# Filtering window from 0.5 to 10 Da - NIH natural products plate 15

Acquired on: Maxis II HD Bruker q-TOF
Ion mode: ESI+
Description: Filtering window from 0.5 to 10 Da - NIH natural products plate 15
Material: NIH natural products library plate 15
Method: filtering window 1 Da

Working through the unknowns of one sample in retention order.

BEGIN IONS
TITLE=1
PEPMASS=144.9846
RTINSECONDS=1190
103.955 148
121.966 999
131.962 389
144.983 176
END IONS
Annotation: Probably not a sample metabolite as such: chromium adduct ion, CrC2H7NO3+. Estimated probability 0.86.

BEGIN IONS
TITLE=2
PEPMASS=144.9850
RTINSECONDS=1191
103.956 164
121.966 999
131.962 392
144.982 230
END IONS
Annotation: Probably not a sample metabolite as such: chromium adduct ion, CrC2H7NO3+. Estimated probability 0.86.

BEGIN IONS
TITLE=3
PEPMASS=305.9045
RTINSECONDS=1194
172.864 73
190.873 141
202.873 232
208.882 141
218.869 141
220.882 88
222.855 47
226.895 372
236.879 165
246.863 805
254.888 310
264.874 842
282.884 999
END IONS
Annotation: Reads as inorganic or metal-containing ion. Estimated probability 0.80.

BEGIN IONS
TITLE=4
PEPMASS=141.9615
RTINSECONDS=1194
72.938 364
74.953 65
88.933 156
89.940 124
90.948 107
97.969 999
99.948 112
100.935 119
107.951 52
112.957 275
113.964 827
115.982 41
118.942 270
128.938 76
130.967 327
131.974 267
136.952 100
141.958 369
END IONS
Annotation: Reads as inorganic or metal-containing ion. Estimated probability 0.80.

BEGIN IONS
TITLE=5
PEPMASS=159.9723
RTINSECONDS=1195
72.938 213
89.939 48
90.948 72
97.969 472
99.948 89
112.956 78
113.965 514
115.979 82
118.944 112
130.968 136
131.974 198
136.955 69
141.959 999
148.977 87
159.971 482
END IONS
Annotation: Reads as inorganic or metal-containing ion. Estimated probability 0.80.

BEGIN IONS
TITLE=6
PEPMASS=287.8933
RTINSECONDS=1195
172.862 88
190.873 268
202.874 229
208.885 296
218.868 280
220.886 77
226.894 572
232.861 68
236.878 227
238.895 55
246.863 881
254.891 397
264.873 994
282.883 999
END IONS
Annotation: Reads as inorganic or metal-containing ion. Estimated probability 0.80.

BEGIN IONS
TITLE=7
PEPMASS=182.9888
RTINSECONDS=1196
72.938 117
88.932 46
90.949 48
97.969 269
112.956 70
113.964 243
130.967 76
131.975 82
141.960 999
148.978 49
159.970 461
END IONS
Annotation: Reads as inorganic or metal-containing ion. Estimated probability 0.80.

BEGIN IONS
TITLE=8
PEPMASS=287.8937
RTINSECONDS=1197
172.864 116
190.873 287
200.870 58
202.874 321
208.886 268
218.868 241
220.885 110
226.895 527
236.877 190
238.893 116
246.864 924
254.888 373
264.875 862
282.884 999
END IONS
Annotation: Reads as inorganic or metal-containing ion. Estimated probability 0.80.

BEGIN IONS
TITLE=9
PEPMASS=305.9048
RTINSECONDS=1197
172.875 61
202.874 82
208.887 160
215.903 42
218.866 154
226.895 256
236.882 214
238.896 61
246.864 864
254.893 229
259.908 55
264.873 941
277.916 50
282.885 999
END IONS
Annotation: Reads as inorganic or metal-containing ion. Estimated probability 0.80.

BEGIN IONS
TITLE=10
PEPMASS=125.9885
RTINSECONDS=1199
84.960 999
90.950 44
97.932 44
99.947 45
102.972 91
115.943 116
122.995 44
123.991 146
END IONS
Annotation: Reads as inorganic or metal-containing ion. A better scan would help confirm this. Estimated probability 0.78.

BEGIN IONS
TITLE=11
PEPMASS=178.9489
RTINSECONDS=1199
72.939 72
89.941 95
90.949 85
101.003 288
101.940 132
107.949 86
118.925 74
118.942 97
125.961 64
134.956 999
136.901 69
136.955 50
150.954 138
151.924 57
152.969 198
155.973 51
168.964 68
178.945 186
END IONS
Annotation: Reads as inorganic or metal-containing ion. Estimated probability 0.80.

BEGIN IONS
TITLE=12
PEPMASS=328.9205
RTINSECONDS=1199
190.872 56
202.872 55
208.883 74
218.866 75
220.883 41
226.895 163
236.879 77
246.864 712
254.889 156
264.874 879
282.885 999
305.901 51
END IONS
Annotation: Reads as inorganic or metal-containing ion. Estimated probability 0.80.

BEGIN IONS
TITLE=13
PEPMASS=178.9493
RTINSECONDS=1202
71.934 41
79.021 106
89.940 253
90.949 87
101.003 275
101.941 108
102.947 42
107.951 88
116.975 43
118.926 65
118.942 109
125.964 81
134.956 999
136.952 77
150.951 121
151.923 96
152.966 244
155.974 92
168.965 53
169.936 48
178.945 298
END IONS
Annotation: Reads as inorganic or metal-containing ion. Estimated probability 0.80.

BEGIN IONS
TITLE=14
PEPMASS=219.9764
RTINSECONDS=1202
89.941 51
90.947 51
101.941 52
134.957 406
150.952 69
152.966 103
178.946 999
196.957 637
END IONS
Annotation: Reads as inorganic or metal-containing ion. Estimated probability 0.80.
